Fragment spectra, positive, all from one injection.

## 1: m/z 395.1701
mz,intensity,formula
395.171,100,C20H27O8+ precursor
377.161,49,
359.149,46,C20H23O6+ (2 H2O lost)
331.154,44,C19H23O5+ (CH2O2 + H2O lost)
285.148,39,C18H21O3+ (C2H6O5 lost)
377.122,31,
313.143,30,C19H21O4+ (CH6O4 lost)
97.028,30,C5H5O2+
271.133,26,C17H19O3+ (C3H8O5 lost)
331.118,26,C18H19O6+ (C2H8O2 lost)
ID: Ion C20H27O8+, likely [M+H]+ of C20H26O8; structure open. Class: Prenol lipids. (p = 0.94). Retention time: 313 s.

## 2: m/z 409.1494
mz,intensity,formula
409.147,100,C20H25O9+ precursor
391.133,27,
345.133,20,C19H21O6+ (CH2O2 + H2O lost)
363.142,20,
391.184,16,
373.123,14,
299.129,14,C18H19O4+ (C2H6O5 lost)
327.158,13,
331.118,13,C18H19O6+ (C2H6O3 lost)
327.129,13,
ID: Composition C20H25O9+; not identified further. (p = 0.99). Retention time: 314 s.

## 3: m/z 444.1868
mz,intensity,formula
409.148,100,
391.134,76,
363.143,62,C19H23O7+ (CH7NO3 lost)
345.133,46,C19H21O6+ (CH9NO4 lost)
331.117,45,C18H19O6+ (C2H11NO4 lost)
381.155,42,C19H25O8+ (CH5NO2 lost)
349.128,40,C18H21O7+ (C2H9NO3 lost)
303.123,37,C17H19O5+ (C3H11NO5 lost)
377.122,33,C19H21O8+ (CH9NO2 lost)
391.177,33,
ID: Ion C20H30NO10+, likely [M+NH4]+ of C20H26O10; structure open. (p = 0.97). Retention time: 314 s.

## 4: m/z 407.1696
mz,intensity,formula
407.170,100,C21H27O8+ precursor
389.162,35,
343.158,20,
371.148,20,C21H23O6+ (2 H2O lost)
361.165,19,C20H25O6+ (CH2O2 lost)
255.137,16,
283.132,15,C18H19O3+ (C3H8O5 lost)
343.117,14,C19H19O6+ (C2H8O2 lost)
325.144,14,C20H21O4+ (CH6O4 lost)
315.159,13,C19H23O4+ (C2H4O4 lost)
ID: Tentative composition C21H27O8+. (p = 0.66). Retention time: 316 s.

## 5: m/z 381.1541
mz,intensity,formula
381.154,100,C19H25O8+ precursor
363.145,38,
317.139,35,C18H21O5+ (CH2O2 + H2O lost)
345.133,25,C19H21O6+ (2 H2O lost)
335.149,23,C18H23O6+ (CH2O2 lost)
299.128,23,C18H19O4+ (CH6O4 lost)
271.133,23,C17H19O3+ (C2H6O5 lost)
257.116,19,
289.143,18,C17H21O4+ (C2H4O4 lost)
229.122,18,C15H17O2+ (C4H8O6 lost)
ID: Ion C19H25O8+, likely [M+H]+ of C19H24O8; structure open. (p = 0.93). Retention time: 316 s.

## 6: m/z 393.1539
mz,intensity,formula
393.153,100,C20H25O8+ precursor
375.141,25,
329.138,18,C19H21O5+ (CH2O2 + H2O lost)
347.150,13,C19H23O6+ (CH2O2 lost)
357.132,13,
311.128,11,C19H19O4+ (CH6O4 lost)
283.133,11,C18H19O3+ (C2H6O5 lost)
301.143,10,C18H21O4+ (C2H4O4 lost)
375.189,9,
357.171,9,
ID: Composition C20H25O8+; not identified further. (p = 1.00). Retention time: 319 s.

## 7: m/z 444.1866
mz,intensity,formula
409.145,100,
363.144,81,C19H23O7+ (CH7NO3 lost)
391.132,60,
345.133,52,C19H21O6+ (CH9NO4 lost)
381.155,50,C19H25O8+ (CH5NO2 lost)
391.182,50,
331.117,48,C18H19O6+ (C2H11NO4 lost)
317.138,47,C18H21O5+ (C2H9NO5 lost)
427.155,46,
349.128,44,C18H21O7+ (C2H9NO3 lost)
ID: Ion C20H30NO10+, likely [M+NH4]+ of C20H26O10; structure open. (p = 0.97). Retention time: 320 s.

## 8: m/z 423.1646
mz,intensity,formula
423.163,100,C21H27O9+ precursor
405.153,25,
359.152,19,
377.161,15,
147.081,14,C10H11O+
387.141,13,
271.133,12,C17H19O3+ (C4H8O6 lost)
341.139,12,C20H21O5+ (CH6O4 lost)
239.108,12,
317.139,12,C18H21O5+ (C3H6O4 lost)
ID: Tentative composition C21H27O9+. (p = 0.81). Retention time: 321 s.

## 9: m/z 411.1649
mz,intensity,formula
411.167,100,C20H27O9+ precursor
393.152,27,
375.142,23,
329.139,22,C19H21O5+ (CH6O4 lost)
315.123,21,C18H19O5+ (C2H8O4 lost)
333.134,21,C18H21O6+ (C2H6O3 lost)
347.150,21,C19H23O6+ (CH2O2 + H2O lost)
376.141,20,
301.143,19,C18H21O4+ (C2H6O5 lost)
394.152,18,
ID: Ion C20H27O9+, likely [M+H]+ of C20H26O9; structure open. (p = 0.91). Retention time: 321 s.

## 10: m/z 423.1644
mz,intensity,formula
423.167,100,C21H27O9+ precursor
121.065,95,C8H9O+
147.080,82,C10H11O+
287.164,29,C18H23O3+ (C3H4O6 lost)
405.151,27,
292.202,19,
387.138,19,
346.203,18,
359.148,17,
299.126,16,
ID: Tentative composition C21H27O9+. (p = 0.53). Retention time: 328 s.

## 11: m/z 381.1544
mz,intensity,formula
381.153,100,C19H25O8+ precursor
363.142,36,
317.138,30,C18H21O5+ (CH2O2 + H2O lost)
345.133,25,C19H21O6+ (2 H2O lost)
299.127,22,C18H19O4+ (CH6O4 lost)
271.133,21,C17H19O3+ (C2H6O5 lost)
257.117,21,C16H17O3+ (C3H8O5 lost)
335.149,19,C18H23O6+ (CH2O2 lost)
215.107,19,C14H15O2+ (C5H10O6 lost)
289.143,19,C17H21O4+ (C2H4O4 lost)
ID: Ion C19H25O8+, likely [M+H]+ of C19H24O8; structure open. (p = 0.93). Retention time: 328 s.

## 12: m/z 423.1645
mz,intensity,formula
423.164,100,C21H27O9+ precursor
147.080,85,C10H11O+
121.065,78,C8H9O+
405.150,18,
359.148,18,
387.139,15,
327.123,13,C19H19O5+ (C2H8O4 lost)
377.160,13,C20H25O7+ (CH2O2 lost)
299.128,13,C18H19O4+ (C3H8O5 lost)
341.144,12,
ID: Tentative composition C21H27O9+. (p = 0.53). Retention time: 334 s.

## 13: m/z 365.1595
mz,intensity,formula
365.159,100,C19H25O7+ precursor
347.233,59,
347.149,34,C19H23O6+ (H2O lost)
301.143,30,C18H21O4+ (CH2O2 + H2O lost)
319.154,25,C18H23O5+ (CH2O2 lost)
329.138,23,C19H21O5+ (2 H2O lost)
283.133,19,C18H19O3+ (CH6O4 lost)
255.138,18,C17H19O2+ (C2H6O5 lost)
241.122,17,C16H17O2+ (C3H8O5 lost)
287.128,16,C17H19O4+ (C2H6O3 lost)
ID: Ion C19H25O7+, likely [M+H]+ of C19H24O7; structure open. (p = 0.89). Retention time: 336 s.

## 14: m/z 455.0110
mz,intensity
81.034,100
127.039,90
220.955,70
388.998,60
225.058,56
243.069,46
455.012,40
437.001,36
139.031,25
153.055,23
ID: Losses from the precursor: H2O to 437.001. Low-mass fragments fit 127.039 C6H7O3+, 81.034 C5H5O+. Retention time: 338 s.

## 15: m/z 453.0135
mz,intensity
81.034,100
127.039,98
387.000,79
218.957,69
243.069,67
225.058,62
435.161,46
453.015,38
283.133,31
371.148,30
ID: Low-mass fragments fit 127.039 C6H7O3+, 81.034 C5H5O+. Retention time: 338 s.

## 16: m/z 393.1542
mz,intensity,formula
393.153,100,C20H25O8+ precursor
375.140,19,
329.139,13,C19H21O5+ (CH2O2 + H2O lost)
347.149,12,C19H23O6+ (CH2O2 lost)
375.185,11,
301.144,11,C18H21O4+ (C2H4O4 lost)
241.123,10,C16H17O2+ (C4H8O6 lost)
333.134,10,C18H21O6+ (C2H4O2 lost)
357.170,9,
329.175,9,
ID: Ion C20H25O8+, likely [M+H]+ of C20H24O8; structure open. (p = 0.87). Retention time: 339 s.

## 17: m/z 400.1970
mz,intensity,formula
365.160,100,C19H25O7+ (H2O + NH3 lost)
206.154,78,C13H20NO+ (C6H10O7 lost)
347.149,57,C19H23O6+ (2 H2O + NH3 lost)
319.154,56,C18H23O5+ (CH7NO3 lost)
383.173,47,
337.165,34,C18H25O6+ (CH5NO2 lost)
301.143,34,C18H21O4+ (CH9NO4 lost)
305.138,31,C17H21O5+ (C2H9NO3 lost)
287.128,30,C17H19O4+ (C2H11NO4 lost)
365.122,29,
ID: Composition C19H30NO8+; not identified further. A better scan would help confirm this. (p = 0.97). Retention time: 340 s.

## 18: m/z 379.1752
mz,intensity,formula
379.175,100,C20H27O7+ precursor
207.157,81,
361.165,43,C20H25O6+ (H2O lost)
315.159,38,C19H23O4+ (CH2O2 + H2O lost)
343.154,36,C20H23O5+ (2 H2O lost)
361.127,29,
315.123,23,C18H19O5+ (C2H8O2 lost)
255.139,22,C17H19O2+ (C3H8O5 lost)
333.168,20,
206.154,20,
ID: Ion C20H27O7+, likely [M+H]+ of C20H26O7; structure open. (p = 0.89). Retention time: 341 s.

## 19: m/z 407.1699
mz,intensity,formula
407.169,100,C21H27O8+ precursor
389.162,31,
343.154,20,C20H23O5+ (CH2O2 + H2O lost)
371.147,15,
329.138,14,C19H21O5+ (C2H6O3 lost)
361.165,13,C20H25O6+ (CH2O2 lost)
297.148,13,C19H21O3+ (C2H6O5 lost)
325.144,12,C20H21O4+ (CH6O4 lost)
255.139,11,C17H19O2+ (C4H8O6 lost)
283.132,11,C18H19O3+ (C3H8O5 lost)
ID: Ion C21H27O8+, likely [M+H]+ of C21H26O8; structure open. (p = 0.74). Retention time: 342 s.

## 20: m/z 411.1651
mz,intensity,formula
411.166,100,C20H27O9+ precursor
393.152,45,
375.144,34,C20H23O7+ (2 H2O lost)
315.123,31,C18H19O5+ (C2H8O4 lost)
287.129,30,C17H19O4+ (C3H8O5 lost)
347.149,29,C19H23O6+ (CH2O2 + H2O lost)
376.143,28,
301.144,28,C18H21O4+ (C2H6O5 lost)
329.139,27,C19H21O5+ (CH6O4 lost)
305.138,25,C17H21O5+ (C3H6O4 lost)
ID: Composition C20H27O9+; not identified further. (p = 1.00). Retention time: 344 s.

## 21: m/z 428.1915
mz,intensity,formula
393.153,100,
375.141,65,
157.086,63,C8H13O3+
347.149,60,C19H23O6+ (CH7NO3 lost)
411.165,58,C20H27O9+ (NH3 lost)
365.159,56,C19H25O7+ (CH5NO2 lost)
333.133,46,C18H21O6+ (C2H9NO3 lost)
125.060,46,C7H9O2+
315.123,45,C18H19O5+ (C2H11NO4 lost)
99.044,41,C5H7O2+
ID: Ion C20H30NO9+, likely [M+NH4]+ of C20H26O9; structure open. (p = 0.98). Retention time: 346 s.

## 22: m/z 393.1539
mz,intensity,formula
393.153,100,C20H25O8+ precursor
375.144,21,C20H23O7+ (H2O lost)
375.182,15,
329.139,13,C19H21O5+ (CH2O2 + H2O lost)
357.171,12,
347.149,11,C19H23O6+ (CH2O2 lost)
301.144,10,C18H21O4+ (C2H4O4 lost)
241.122,10,C16H17O2+ (C4H8O6 lost)
269.118,9,C17H17O3+ (C3H8O5 lost)
357.136,9,
ID: Ion C20H25O8+, likely [M+H]+ of C20H24O8; structure open. (p = 0.88). Retention time: 346 s.

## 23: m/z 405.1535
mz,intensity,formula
405.152,100,C21H25O8+ precursor
387.140,12,
387.187,8,
369.173,8,
341.177,7,
359.149,6,C20H23O6+ (CH2O2 lost)
341.141,6,
361.163,5,
295.133,5,C19H19O3+ (C2H6O5 lost)
313.144,5,C19H21O4+ (C2H4O4 lost)
ID: Tentative composition C21H25O8+. Another ion of the same compound would help confirm this. (p = 0.62). Retention time: 348 s.

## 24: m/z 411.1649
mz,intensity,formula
411.165,100,C20H27O9+ precursor
393.150,20,
347.149,19,C19H23O6+ (CH2O2 + H2O lost)
376.142,18,
329.140,18,
333.136,16,
315.124,16,
375.143,16,
287.129,15,C17H19O4+ (C3H8O5 lost)
241.123,15,C16H17O2+ (C4H10O7 lost)
ID: Composition C20H27O9+; not identified further. (p = 1.00). Retention time: 350 s.

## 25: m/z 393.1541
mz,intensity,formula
393.152,100,C20H25O8+ precursor
375.143,19,
375.182,16,
269.117,12,C17H17O3+ (C3H8O5 lost)
329.138,12,C19H21O5+ (CH2O2 + H2O lost)
357.170,10,
347.148,10,C19H23O6+ (CH2O2 lost)
301.144,9,C18H21O4+ (C2H4O4 lost)
357.131,9,
287.128,9,C17H19O4+ (C3H6O4 lost)
ID: Ion C20H25O8+, likely [M+H]+ of C20H24O8; structure open. (p = 0.87). Retention time: 352 s.

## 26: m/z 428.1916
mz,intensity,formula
393.152,100,
375.139,61,
347.149,55,C19H23O6+ (CH7NO3 lost)
365.160,55,C19H25O7+ (CH5NO2 lost)
411.162,51,
375.186,48,
361.128,40,C19H21O7+ (CH9NO2 lost)
319.153,39,C18H23O5+ (C2H7NO4 lost)
333.133,38,C18H21O6+ (C2H9NO3 lost)
393.193,37,
ID: Ion C20H30NO9+, likely [M+NH4]+ of C20H26O9; structure open. (p = 0.98). Retention time: 352 s.

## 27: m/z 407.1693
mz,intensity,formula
407.168,100,C21H27O8+ precursor
389.159,19,C21H25O7+ (H2O lost)
343.154,16,C20H23O5+ (CH2O2 + H2O lost)
371.147,13,
325.143,12,C20H21O4+ (CH6O4 lost)
329.138,11,C19H21O5+ (C2H6O3 lost)
283.133,11,C18H19O3+ (C3H8O5 lost)
297.149,10,C19H21O3+ (C2H6O5 lost)
361.165,10,C20H25O6+ (CH2O2 lost)
315.159,9,C19H23O4+ (C2H4O4 lost)
ID: Ion C21H27O8+, likely [M+H]+ of C21H26O8; structure open. (p = 0.83). Retention time: 354 s.

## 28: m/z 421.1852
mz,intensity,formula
421.186,100,C22H29O8+ precursor
403.180,17,
357.170,15,C21H25O5+ (CH2O2 + H2O lost)
339.159,10,C21H23O4+ (CH6O4 lost)
403.136,10,
343.155,10,C20H23O5+ (C2H6O3 lost)
311.165,10,C20H23O3+ (C2H6O5 lost)
385.166,9,
325.144,9,C20H21O4+ (C2H8O4 lost)
109.065,9,C7H9O+
ID: Ion C22H29O8+, likely [M+H]+ of C22H28O8; structure open. (p = 0.88). Retention time: 355 s.

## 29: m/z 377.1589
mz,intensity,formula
377.158,100,C20H25O7+ precursor
359.149,20,C20H23O6+ (H2O lost)
313.144,13,C19H21O4+ (CH2O2 + H2O lost)
331.155,10,C19H23O5+ (CH2O2 lost)
345.141,10,
341.138,8,C20H21O5+ (2 H2O lost)
285.149,8,C18H21O3+ (C2H4O4 lost)
317.139,8,C18H21O5+ (C2H4O2 lost)
299.127,7,C18H19O4+ (C2H6O3 lost)
359.190,7,
ID: Tentative composition C20H25O7+. (p = 0.86). Retention time: 356 s.
Structure candidates for C20H24O7 [M+H]+, most likely first: Ailanthone, C=C1C(O)C2(O)OCC34C(CC5C(C)=CC(=O)C(O)C5(C)C23)OC(=O)CC14 (0.24) | Shinjudilactone, CC1=CC(=O)C(O)C2(C)C1CC1OC(=O)CC3C(C)C4(O)C(=O)OCC13C42 (0.04) | none of these (0.72)

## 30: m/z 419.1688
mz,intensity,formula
419.170,100,C22H27O8+ precursor
164.071,21,
401.155,15,
355.154,7,C21H23O5+ (CH2O2 + H2O lost)
181.098,6,
341.139,6,C20H21O5+ (C2H6O3 lost)
123.042,6,
401.198,6,
137.058,5,
387.145,5,C21H23O7+ (CH4O lost)
ID: Tentative composition C22H27O8+. A better scan would help confirm this. (p = 0.73). Retention time: 357 s.

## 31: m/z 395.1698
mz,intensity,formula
395.169,100,C20H27O8+ precursor
377.158,40,
331.154,31,C19H23O5+ (CH2O2 + H2O lost)
359.149,29,C20H23O6+ (2 H2O lost)
285.149,22,C18H21O3+ (C2H6O5 lost)
313.143,22,C19H21O4+ (CH6O4 lost)
349.165,19,C19H25O6+ (CH2O2 lost)
271.133,19,C17H19O3+ (C3H8O5 lost)
317.139,18,C18H21O5+ (C2H6O3 lost)
243.138,18,C16H19O2+ (C4H8O6 lost)
ID: Ion C20H27O8+, likely [M+H]+ of C20H26O8; structure open. (p = 0.84). Retention time: 358 s.

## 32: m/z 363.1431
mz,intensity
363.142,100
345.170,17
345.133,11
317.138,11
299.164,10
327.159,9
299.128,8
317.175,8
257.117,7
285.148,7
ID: Losses from the precursor: H2O to 345.133, CH2O2 to 317.138, CH2O2 + H2O to 299.128. Retention time: 364 s.

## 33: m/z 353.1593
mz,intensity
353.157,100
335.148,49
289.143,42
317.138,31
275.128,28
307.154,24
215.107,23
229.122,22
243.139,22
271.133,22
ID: Losses from the precursor: H2O to 335.148, 2 H2O to 317.138, CH2O2 to 307.154, CH2O2 + H2O to 289.143. Retention time: 365 s.

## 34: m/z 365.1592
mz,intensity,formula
365.158,100,C19H25O7+ precursor
347.148,35,C19H23O6+ (H2O lost)
301.143,28,C18H21O4+ (CH2O2 + H2O lost)
319.154,23,C18H23O5+ (CH2O2 lost)
329.138,22,C19H21O5+ (2 H2O lost)
255.138,18,C17H19O2+ (C2H6O5 lost)
283.133,17,C18H19O3+ (CH6O4 lost)
259.134,16,C16H19O3+ (C3H6O4 lost)
241.123,15,C16H17O2+ (C3H8O5 lost)
273.149,14,C17H21O3+ (C2H4O4 lost)
ID: Ion C19H25O7+, likely [M+H]+ of C19H24O7; structure open. (p = 0.89). Retention time: 366 s.

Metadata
Source given for the study: environmental samples
MS platform: Q Exactive
Preparation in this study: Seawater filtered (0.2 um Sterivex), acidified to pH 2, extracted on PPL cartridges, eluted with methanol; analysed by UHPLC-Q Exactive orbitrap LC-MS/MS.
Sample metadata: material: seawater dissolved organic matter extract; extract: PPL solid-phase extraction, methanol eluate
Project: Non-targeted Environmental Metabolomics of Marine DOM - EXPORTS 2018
